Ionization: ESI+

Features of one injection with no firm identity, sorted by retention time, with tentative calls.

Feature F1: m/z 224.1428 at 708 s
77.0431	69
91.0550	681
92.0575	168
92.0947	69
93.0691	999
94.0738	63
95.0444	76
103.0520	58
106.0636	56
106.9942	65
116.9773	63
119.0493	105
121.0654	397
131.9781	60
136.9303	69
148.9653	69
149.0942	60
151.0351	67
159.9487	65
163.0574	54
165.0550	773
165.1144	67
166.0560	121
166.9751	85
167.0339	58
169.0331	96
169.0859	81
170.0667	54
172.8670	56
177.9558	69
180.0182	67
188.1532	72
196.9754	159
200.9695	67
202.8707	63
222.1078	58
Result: Ranked ion formulas (unconfirmed): C11H18N3O2+ 0.09.

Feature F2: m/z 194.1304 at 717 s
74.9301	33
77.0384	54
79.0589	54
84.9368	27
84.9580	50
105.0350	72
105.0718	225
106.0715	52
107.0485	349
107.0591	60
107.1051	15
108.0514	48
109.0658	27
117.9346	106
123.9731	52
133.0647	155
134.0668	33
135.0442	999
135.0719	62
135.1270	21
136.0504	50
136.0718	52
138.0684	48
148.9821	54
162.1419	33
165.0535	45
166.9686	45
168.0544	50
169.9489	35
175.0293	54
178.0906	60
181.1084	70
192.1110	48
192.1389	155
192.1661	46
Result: Ion formula C10H16N3O+; adduct and structure open. A better scan would help confirm this.

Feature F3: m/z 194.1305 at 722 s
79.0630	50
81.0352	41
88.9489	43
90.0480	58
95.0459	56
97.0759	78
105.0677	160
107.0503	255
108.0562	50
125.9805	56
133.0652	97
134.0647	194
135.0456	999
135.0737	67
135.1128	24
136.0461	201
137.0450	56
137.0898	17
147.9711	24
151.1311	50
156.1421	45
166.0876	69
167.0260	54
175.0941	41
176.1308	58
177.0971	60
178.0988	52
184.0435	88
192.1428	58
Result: Ion formula C10H16N3O+; adduct and structure open. A better scan would help confirm this. Some main peaks are unassigned, so the spectrum may be mixed.

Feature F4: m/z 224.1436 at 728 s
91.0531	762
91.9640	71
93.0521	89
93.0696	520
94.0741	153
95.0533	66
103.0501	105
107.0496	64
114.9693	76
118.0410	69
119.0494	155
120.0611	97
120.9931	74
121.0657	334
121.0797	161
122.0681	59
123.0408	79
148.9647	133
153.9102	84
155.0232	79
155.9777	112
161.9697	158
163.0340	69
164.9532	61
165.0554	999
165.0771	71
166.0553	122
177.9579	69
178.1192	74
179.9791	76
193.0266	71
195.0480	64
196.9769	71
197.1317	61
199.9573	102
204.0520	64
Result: Ranked ion formulas (unconfirmed): C8H22N3O2S+ 0.09.

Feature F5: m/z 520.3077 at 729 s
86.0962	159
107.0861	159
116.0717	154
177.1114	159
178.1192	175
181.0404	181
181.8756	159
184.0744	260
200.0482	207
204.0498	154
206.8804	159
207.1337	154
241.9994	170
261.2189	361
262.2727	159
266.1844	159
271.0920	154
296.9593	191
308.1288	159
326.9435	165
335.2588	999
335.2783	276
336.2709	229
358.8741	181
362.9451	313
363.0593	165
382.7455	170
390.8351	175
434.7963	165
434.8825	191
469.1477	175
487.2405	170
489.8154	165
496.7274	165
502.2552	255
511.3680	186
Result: By mass alone: 116.0717 C5H10NO2+, 86.0962 C5H12N+.

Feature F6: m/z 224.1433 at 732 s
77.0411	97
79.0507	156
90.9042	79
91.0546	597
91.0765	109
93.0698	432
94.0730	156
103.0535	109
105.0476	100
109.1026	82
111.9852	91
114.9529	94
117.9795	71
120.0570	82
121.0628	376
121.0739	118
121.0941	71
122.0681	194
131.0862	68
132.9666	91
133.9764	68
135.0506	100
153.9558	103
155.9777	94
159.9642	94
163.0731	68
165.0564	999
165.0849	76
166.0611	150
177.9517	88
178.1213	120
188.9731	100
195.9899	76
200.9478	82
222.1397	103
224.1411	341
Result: By mass alone: 109.1026 C8H13+, 91.0765 C4H11O2+.

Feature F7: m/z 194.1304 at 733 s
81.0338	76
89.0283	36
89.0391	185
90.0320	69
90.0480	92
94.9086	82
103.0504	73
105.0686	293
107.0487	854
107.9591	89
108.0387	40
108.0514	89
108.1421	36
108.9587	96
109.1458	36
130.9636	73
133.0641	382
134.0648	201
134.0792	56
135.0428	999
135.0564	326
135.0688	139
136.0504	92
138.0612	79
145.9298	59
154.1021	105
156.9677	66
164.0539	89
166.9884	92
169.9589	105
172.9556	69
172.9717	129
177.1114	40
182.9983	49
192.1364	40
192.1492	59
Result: Tentative composition C10H16N3O+. Estimated probability 0.54.
Fragment ions: 81.0338 C5H5O+ | 89.0391 C7H5+ | 90.0320 C6H4N+ | 105.0686 C8H9+ loss of C2H7N3O | 107.0487 C7H7O+ loss of C3H9N3 | 133.0641 C9H9O+ loss of CH7N3 | 135.0564 C7H7N2O+ loss of C3H9N | 136.0504 C6H6N3O+ loss of C4H10

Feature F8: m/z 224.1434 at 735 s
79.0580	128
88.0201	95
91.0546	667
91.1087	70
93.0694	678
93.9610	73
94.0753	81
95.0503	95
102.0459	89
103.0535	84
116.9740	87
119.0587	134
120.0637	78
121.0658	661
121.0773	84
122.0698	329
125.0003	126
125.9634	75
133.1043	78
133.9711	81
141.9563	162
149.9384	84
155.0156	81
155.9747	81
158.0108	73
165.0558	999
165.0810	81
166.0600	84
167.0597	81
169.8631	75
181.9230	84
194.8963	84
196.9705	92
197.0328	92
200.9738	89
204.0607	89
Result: Ranked ion formulas (unconfirmed): C16H18N+ 0.44.
